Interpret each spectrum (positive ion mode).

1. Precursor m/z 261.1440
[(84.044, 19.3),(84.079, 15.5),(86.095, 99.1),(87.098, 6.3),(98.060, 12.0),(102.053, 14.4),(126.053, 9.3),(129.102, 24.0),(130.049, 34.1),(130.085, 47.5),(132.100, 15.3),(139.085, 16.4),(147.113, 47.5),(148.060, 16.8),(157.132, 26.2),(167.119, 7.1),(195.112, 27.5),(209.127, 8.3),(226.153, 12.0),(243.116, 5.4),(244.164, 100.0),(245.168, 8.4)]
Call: Ion C11H21N2O5+, likely [M+H]+ of C11H20N2O5; structure open. Likely class: Carboxylic acids and derivatives. (p = 0.98). RT = 0.4 min.
Peaks: 84.044 C4H6NO+ | 84.079 C5H10N+ | 86.095 C5H12N+ | 98.060 C5H8NO+ | 126.053 C6H8NO2+ | 129.102 C6H13N2O+ | 130.049 C5H8NO3+ | 130.085 C6H12NO2+ | 132.100 C6H14NO2+ | 139.085 C7H11N2O+ | 147.113 C6H15N2O2+ | 148.060 C5H10NO4+ | 157.132 C8H17N2O+ | 195.112 C10H15N2O2+

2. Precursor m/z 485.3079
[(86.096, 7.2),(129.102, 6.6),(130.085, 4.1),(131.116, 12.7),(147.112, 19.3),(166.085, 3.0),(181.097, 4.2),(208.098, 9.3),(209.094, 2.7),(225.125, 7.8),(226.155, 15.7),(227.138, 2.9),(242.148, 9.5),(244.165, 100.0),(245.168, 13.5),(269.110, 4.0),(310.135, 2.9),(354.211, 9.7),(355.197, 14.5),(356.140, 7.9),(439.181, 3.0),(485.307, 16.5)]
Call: Ion C22H41N6O6+, likely [M+H]+ of C22H40N6O6; structure open. (p = 0.74). RT = 0.4 min.
Peaks: 86.096 C5H12N+ | 129.102 C6H13N2O+ | 147.112 C6H15N2O2+ | 181.097 C9H13N2O2+ | 226.155 C11H20N3O2+ | 242.148 C11H20N3O3+ | 244.165 C11H22N3O3+ | 354.211 C16H28N5O4+ | 485.307 precursor

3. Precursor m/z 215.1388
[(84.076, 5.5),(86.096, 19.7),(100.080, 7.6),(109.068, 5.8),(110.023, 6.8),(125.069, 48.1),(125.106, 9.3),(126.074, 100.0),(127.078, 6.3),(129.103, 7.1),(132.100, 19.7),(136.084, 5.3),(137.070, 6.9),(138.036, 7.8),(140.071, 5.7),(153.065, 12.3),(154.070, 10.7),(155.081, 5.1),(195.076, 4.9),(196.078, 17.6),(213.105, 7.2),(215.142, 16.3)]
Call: Tentative composition C10H19N2O3+. A better scan would help confirm this. Some main peaks are unassigned, so the spectrum may be mixed. RT = 0.4 min

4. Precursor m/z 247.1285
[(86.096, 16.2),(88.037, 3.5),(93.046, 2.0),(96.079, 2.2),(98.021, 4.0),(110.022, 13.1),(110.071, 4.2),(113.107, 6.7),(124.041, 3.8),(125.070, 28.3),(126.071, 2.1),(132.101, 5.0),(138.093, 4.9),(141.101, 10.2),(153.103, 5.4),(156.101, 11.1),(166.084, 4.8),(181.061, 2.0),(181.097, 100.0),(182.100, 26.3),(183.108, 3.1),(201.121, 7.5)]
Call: [M+H]+ of C10H18N2O5; a weak lead is aspartylleucine, CC(C)CC(NC(=O)C(N)CC(=O)O)C(=O)O or something close to it. Likely class: Carboxylic acids and derivatives. (p = 0.55). RT = 0.6 min.
Peaks: 86.096 C5H12N+ | 110.022 C5H4NO2+ | 113.107 C6H13N2+ | 125.070 C6H9N2O+ | 132.101 C6H14NO2+ | 141.101 C7H13N2O+ | 153.103 C8H13N2O+ | 156.101 C8H14NO2+ | 181.097 C9H13N2O2+ | 201.121 C9H17N2O3+

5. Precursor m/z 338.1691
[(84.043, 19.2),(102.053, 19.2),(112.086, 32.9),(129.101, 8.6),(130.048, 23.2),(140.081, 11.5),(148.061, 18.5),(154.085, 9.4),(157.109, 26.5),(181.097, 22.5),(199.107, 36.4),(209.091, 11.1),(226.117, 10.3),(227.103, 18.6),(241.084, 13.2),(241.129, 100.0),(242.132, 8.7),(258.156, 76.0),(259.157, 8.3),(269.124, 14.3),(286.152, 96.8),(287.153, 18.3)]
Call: Tentative composition C16H24N3O5+. The call may need more than this one scan. (p = 0.71). RT = 0.7 min.
Peaks: 84.043 C4H6NO+ | 112.086 C5H10N3+ | 129.101 C6H13N2O+ | 130.048 C5H8NO3+ | 140.081 C6H10N3O+ | 154.085 C8H12NO2+ | 181.097 C9H13N2O2+ | 199.107 C9H15N2O3+ | 209.091 C10H13N2O3+ | 226.117 C10H16N3O3+ | 227.103 C10H15N2O4+ | 241.084 C15H13O3+

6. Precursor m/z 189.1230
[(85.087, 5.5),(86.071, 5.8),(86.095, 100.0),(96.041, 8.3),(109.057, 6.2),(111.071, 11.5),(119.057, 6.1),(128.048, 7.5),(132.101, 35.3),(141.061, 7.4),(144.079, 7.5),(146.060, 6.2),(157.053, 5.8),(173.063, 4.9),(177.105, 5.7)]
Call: [M+H]+ of C8H16N2O3; a weak lead is Gly-Leu, CC(C)CC(NC(=O)CN)C(=O)O or something close to it. Likely class: Carboxylic acids and derivatives. (p = 0.51). RT = 0.6 min.
Peaks: 86.095 C5H12N+ | 132.101 C6H14NO2+
Possible structures for C8H16N2O3 [M+H]+ (probability): Gly-Leu, CC(C)CC(NC(=O)CN)C(=O)O 0.36 | other 0.64

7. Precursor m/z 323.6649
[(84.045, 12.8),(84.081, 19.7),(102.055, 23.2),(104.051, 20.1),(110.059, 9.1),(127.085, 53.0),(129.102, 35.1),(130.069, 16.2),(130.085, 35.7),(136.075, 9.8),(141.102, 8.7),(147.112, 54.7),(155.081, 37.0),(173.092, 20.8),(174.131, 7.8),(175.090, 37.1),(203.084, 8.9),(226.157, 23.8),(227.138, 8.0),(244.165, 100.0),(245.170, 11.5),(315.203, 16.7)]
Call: Small ions: 102.055 C4H8NO2+, 84.081 C5H10N+, 84.045 C4H6NO+. Commonly read as 84.081 (lysine or pipecolate immonium), though other structures fit. No formula scored well. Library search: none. RT = 0.5 min

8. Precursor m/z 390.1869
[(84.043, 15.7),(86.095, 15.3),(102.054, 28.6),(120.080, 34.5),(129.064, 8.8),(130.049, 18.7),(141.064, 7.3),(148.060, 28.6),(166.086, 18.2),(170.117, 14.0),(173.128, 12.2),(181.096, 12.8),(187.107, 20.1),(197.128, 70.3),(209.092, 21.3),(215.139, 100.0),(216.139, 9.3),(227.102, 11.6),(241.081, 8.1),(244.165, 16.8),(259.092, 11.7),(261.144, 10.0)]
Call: [M+H]+ of C16H27N3O8; a weak lead is Glu-Leu-Glu, CC(C)CC(NC(=O)C(N)CCC(=O)O)C(=O)NC(CCC(=O)O)C(=O)O or something close to it. (p = 0.51). RT = 0.6 min.
Peaks: 84.043 C4H6NO+ | 86.095 C5H12N+ | 102.054 C4H8NO2+ | 120.080 C8H10N+ | 129.064 C5H9N2O2+ | 130.049 C5H8NO3+ | 141.064 C6H9N2O2+ | 148.060 C5H10NO4+ | 166.086 C9H12NO2+ | 170.117 C9H16NO2+ | 173.128 C8H17N2O2+ | 181.096 C9H13N2O2+ | 187.107 C8H15N2O3+ | 197.128 C10H17N2O2+ | 209.092 C10H13N2O3+ | 215.139 C10H19N2O3+ | 216.139 C14H18NO+ | 227.102 C10H15N2O4+ | 241.081 C10H13N2O5+ | 244.165 C11H22N3O3+ | 259.092 C10H15N2O6+ | 261.144 C11H21N2O5+
Possible structures for C16H27N3O8 [M+H]+ (probability): Glu-Leu-Glu, CC(C)CC(NC(=O)C(N)CCC(=O)O)C(=O)NC(CCC(=O)O)C(=O)O 0.14 | other 0.86

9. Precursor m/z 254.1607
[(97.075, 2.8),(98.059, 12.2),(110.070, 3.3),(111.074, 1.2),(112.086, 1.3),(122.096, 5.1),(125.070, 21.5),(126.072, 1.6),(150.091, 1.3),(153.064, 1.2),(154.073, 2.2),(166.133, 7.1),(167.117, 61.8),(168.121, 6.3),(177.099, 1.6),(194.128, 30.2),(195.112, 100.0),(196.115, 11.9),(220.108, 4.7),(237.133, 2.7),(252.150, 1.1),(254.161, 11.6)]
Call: [M+H]+ of C11H19N5O2; a weak lead is Verpacamide A, NC(N)=NCCCC1NC(=O)C2CCCN2C1=O or something close to it. Likely class: Carboxylic acids and derivatives. (p = 0.67). RT = 0.4 min.
Peaks: 98.059 C5H8NO+ | 122.096 C8H12N+ | 125.070 C6H9N2O+ | 166.133 C9H16N3+ | 167.117 C9H15N2O+ | 194.128 C10H16N3O+ | 195.112 C10H15N2O2+ | 254.161 precursor
Possible structures for C11H19N5O2 [M+H]+ (probability): Verpacamide A, NC(N)=NCCCC1NC(=O)C2CCCN2C1=O 0.67 | other 0.33

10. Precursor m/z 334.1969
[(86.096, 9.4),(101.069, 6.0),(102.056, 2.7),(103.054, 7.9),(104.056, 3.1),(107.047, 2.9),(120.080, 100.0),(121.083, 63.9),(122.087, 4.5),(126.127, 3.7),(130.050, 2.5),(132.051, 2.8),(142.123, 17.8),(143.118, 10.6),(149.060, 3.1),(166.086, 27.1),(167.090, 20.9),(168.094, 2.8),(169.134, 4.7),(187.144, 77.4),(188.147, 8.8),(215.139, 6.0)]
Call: Ion C14H28N3O6+, likely [M+H]+ of C14H27N3O6; structure open. A better scan would help confirm this. (p = 0.93). RT = 0.5 min.
Peaks: 86.096 C5H12N+ | 103.054 C8H7+ | 120.080 C8H10N+ | 142.123 C8H16NO+ | 143.118 C7H15N2O+ | 166.086 C9H12NO2+ | 167.090 C6H15O5+ | 169.134 C9H17N2O+ | 187.144 C9H19N2O2+ | 215.139 C10H19N2O3+

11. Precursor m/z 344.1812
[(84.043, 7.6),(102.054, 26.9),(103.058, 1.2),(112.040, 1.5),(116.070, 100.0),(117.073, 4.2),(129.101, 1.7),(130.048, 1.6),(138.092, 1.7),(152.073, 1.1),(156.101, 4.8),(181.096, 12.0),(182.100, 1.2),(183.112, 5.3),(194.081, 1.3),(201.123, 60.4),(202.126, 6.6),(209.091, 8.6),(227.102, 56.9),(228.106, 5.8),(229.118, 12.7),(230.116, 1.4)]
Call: [M+H]+ of C15H25N3O6; a weak lead is Glu-Val-Pro, CC(C)C(NC(=O)C(N)CCC(=O)O)C(=O)N1CCCC1C(=O)O or something close to it. Likely class: Carboxylic acids and derivatives. (p = 0.56). RT = 0.6 min.
Peaks: 84.043 C4H6NO+ | 102.054 C4H8NO2+ | 116.070 C5H10NO2+ | 156.101 C8H14NO2+ | 181.096 C9H13N2O2+ | 183.112 C9H15N2O2+ | 201.123 C9H17N2O3+ | 209.091 C10H13N2O3+ | 227.102 C10H15N2O4+ | 229.118 C10H17N2O4+
Possible structures for C15H25N3O6 [M+H]+ (probability): Glu-Val-Pro, CC(C)C(NC(=O)C(N)CCC(=O)O)C(=O)N1CCCC1C(=O)O 0.56 | other 0.44

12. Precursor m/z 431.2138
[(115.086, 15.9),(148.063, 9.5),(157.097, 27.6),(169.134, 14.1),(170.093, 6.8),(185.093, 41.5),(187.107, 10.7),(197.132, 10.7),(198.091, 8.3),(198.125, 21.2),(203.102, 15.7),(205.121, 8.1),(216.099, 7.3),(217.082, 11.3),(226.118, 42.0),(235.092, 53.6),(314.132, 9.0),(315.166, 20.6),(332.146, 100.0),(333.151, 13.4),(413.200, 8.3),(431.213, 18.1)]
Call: Ion C18H31N4O8+, likely [M+H]+ of C18H30N4O8; structure open. (p = 0.85). RT = 0.5 min.
Peaks: 115.086 C5H11N2O+ | 157.097 C7H13N2O2+ | 169.134 C9H17N2O+ | 187.107 C8H15N2O3+ | 197.132 C15H17+ | 198.091 C13H12NO+ | 198.125 C14H16N+ | 203.102 C8H15N2O4+ | 205.121 C13H17O2+ | 217.082 C8H13N2O5+ | 226.118 C10H16N3O3+ | 235.092 C8H15N2O6+ | 314.132 C13H20N3O6+ | 315.166 C13H23N4O5+ | 413.200 C18H29N4O7+ | 431.213 precursor
Possible structures for C18H30N4O8 [M+H]+ (probability): CC(C)C(N)C(=O)N1CCCC1C(=O)NC(CO)C(=O)NC(CCC(=O)O)C(=O)O (in silico) 0.13 | other 0.87

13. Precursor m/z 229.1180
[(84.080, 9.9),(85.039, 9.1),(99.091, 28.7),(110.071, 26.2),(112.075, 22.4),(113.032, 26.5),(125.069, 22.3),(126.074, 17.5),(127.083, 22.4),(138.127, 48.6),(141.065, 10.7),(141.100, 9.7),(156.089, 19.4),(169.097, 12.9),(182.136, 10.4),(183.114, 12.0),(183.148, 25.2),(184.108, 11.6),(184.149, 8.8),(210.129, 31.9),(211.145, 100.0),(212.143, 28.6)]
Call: Tentative composition C10H17N2O4+. Another ion of the same compound would help confirm this. RT = 0.4 min

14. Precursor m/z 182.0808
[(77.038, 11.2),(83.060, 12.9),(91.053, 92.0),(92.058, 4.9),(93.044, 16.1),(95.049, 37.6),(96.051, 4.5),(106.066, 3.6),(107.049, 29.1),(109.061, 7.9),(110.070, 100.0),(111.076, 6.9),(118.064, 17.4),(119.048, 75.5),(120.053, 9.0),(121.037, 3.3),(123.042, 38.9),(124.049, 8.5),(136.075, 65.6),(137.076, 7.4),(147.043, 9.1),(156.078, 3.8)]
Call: Best structure, with high confidence: Tyrosine, NC(Cc1ccc(O)cc1)C(=O)O (C9H11NO3, [M+H]+). Likely class: Carboxylic acids and derivatives. (p = 0.93). RT = 0.4 min.
Peaks: 77.038 C6H5+ phenyl | 91.053 C7H7+ benzyl/tropylium | 95.049 C6H7O+ | 107.049 C7H7O+ hydroxybenzyl | 118.064 C8H8N+ | 119.048 C8H7O+ | 123.042 C7H7O2+ | 136.075 C8H10NO+ tyrosine immonium | 147.043 C9H7O2+
Possible structures for C9H11NO3 [M+H]+ (probability): Tyrosine, NC(Cc1ccc(O)cc1)C(=O)O 0.93 | other 0.07

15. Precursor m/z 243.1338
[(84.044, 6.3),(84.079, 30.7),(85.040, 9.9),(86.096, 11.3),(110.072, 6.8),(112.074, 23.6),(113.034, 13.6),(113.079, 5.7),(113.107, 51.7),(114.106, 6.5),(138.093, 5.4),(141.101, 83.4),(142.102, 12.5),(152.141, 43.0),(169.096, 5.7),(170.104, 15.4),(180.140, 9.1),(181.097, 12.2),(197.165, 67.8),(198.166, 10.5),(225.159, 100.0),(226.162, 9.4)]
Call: Tentative composition C11H19N2O4+. RT = 0.7 min

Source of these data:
Organism or sample type: Staphylococcus aureus
Acquired on: impact
Study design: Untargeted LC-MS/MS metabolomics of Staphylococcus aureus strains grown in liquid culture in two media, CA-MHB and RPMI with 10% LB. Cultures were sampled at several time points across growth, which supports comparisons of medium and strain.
Medium: CA-MHB
Time: 3.0 h
Strain: LAC
Method: positive polarity, MS2
Dataset: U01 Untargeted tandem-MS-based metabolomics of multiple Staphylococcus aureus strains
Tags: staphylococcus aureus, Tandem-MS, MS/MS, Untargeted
